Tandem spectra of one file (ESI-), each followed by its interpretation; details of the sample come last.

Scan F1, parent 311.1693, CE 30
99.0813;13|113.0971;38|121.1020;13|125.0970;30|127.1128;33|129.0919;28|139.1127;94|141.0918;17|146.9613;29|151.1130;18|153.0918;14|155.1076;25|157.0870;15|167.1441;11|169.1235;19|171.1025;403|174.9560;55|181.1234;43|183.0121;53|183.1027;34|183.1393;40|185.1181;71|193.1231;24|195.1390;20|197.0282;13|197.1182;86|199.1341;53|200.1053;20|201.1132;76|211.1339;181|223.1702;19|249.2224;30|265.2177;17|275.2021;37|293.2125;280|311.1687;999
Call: Ion formula probably C17H27O3S-. (p = 0.77) The spectrum may be mixed. Observed at 1.5 min.
Annotated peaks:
  311.1687 precursor
  223.1702 C14H23O2- (loss of C3H4OS)
  211.1339 C12H19O3- (loss of C5H8S)
  199.1341 C11H19O3- (loss of C6H8S)
  197.1182 C11H17O3- (loss of C6H10S)
  195.1390 C12H19O2- (loss of C5H8OS)
  193.1231 C12H17O2- (loss of C5H10OS)
  185.1181 C10H17O3- (loss of C7H10S)
  183.1393 C11H19O2- (loss of C6H8OS)
  183.1027 C10H15O3- (loss of C7H12S)
  183.0121 C8H7O3S- (loss of C9H20)
  181.1234 C11H17O2- (loss of C6H10OS)
  171.1025 C9H15O3- (loss of C8H12S)
  169.1235 C10H17O2- (loss of C7H10OS)
  155.1076 C9H15O2- (loss of C8H12OS)
  151.1130 C10H15O- (loss of C7H12O2S)
  141.0918 C8H13O2- (loss of C9H14OS)
  139.1127 C9H15O- (loss of C8H12O2S)
  129.0919 C7H13O2- (loss of C10H14OS)
  127.1128 C8H15O- (loss of C9H12O2S)
  125.0970 C8H13O- (loss of C9H14O2S)
  113.0971 C7H13O- (loss of C10H14O2S)

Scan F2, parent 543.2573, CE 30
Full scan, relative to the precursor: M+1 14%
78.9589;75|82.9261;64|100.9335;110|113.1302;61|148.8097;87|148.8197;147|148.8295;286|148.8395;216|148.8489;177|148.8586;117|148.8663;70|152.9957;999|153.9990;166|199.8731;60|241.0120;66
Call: The ion is C26H41NO9P-. What was isolated is the M+1 isotope of that ion. Observed at 1.5 min.

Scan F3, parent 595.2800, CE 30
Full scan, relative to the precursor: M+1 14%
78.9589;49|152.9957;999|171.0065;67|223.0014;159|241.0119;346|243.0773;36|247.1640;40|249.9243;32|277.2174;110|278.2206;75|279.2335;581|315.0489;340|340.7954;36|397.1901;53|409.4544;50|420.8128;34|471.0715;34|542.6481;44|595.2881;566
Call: Likely the lipid LPI 18:3 (C27H47O12P, [M-H]-). What was isolated is the M+2 isotope of that ion. (p = 0.72). Observed at 1.5 min.

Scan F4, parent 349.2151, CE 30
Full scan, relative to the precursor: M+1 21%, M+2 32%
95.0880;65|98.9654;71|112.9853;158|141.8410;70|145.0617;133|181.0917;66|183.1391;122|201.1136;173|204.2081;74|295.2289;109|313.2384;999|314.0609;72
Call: A weak lead: FA 18:1;O2, C18H34O4, [M+Cl]-. (p = 0.62). Observed at 1.5 min.
Annotated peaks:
  313.2384 C18H33O4- (loss of HCl)
  295.2289 C18H31O3- (loss of H3ClO)
  201.1136 C10H17O4- (loss of C8H17Cl)
  183.1391 C11H19O2- (loss of C7H15ClO2)
  98.9654 C4ClO-

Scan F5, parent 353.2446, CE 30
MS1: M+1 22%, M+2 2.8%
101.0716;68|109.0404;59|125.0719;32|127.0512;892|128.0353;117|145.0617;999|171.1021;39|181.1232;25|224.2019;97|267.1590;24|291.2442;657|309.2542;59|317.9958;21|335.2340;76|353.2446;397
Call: A weak lead: FA 14:1 amide of glutamine, C19H34N2O4, [M-H]-. (p = 0.64). Observed at 1.5 min.
Annotated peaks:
  353.2446 precursor
  335.2340 C19H31N2O3- (loss of H2O)
  309.2542 C18H33N2O2- (loss of CO2)
  291.2442 C18H31N2O- (loss of CH2O3)
  224.2019 C14H26NO- (loss of C5H7NO3)
  145.0617 C5H9N2O3-
  128.0353 C5H6NO3-
  127.0512 C5H7N2O2-
  109.0404 C5H5N2O-
  101.0716 C4H9N2O-

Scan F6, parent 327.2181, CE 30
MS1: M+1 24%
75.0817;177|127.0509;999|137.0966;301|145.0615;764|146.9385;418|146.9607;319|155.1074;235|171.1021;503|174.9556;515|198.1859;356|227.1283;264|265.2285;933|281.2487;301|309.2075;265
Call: Ion C18H31O5-, likely [M-H]- of C18H32O5; structure open. Much of the strong signal is not assigned to this ion. Observed at 1.5 min.

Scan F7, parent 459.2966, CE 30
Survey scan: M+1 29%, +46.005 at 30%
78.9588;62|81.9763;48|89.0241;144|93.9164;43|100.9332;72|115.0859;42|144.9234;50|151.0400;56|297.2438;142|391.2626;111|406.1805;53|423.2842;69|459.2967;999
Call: Ion formula probably C24H43O8-. Observed at 1.5 min.

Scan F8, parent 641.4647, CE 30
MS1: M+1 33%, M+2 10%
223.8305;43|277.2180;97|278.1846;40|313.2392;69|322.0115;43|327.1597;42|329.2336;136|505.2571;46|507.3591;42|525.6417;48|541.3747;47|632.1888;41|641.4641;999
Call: Ion formula probably C36H65O9-. (p = 0.76). Observed at 1.5 min.
Annotated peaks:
  641.4641 precursor
  541.3747 C30H53O8- (loss of C6H12O)
  329.2336 C18H33O5-
  327.1597 C20H23O4-
  313.2392 C18H33O4-
  277.2180 C18H29O2-

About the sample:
Sample origin: Helicoverpa armigera
MS platform: Thermo Fusion Tribrid Orbitrap
Preparation in this study: Lipids extracted from whole larvae with MTBE/methanol/water (Matyash); reversed-phase UPLC, Orbitrap Fusion Tribrid, ESI positive and negative modes, MS1 120,000 resolution, data-dependent MS/MS.
This injection: method: negative mode; material: whole larvae; time: late response (48 h); medium: artificial diet; treatment: artificial diet with rCanPI-7 protease inhibitor
Project: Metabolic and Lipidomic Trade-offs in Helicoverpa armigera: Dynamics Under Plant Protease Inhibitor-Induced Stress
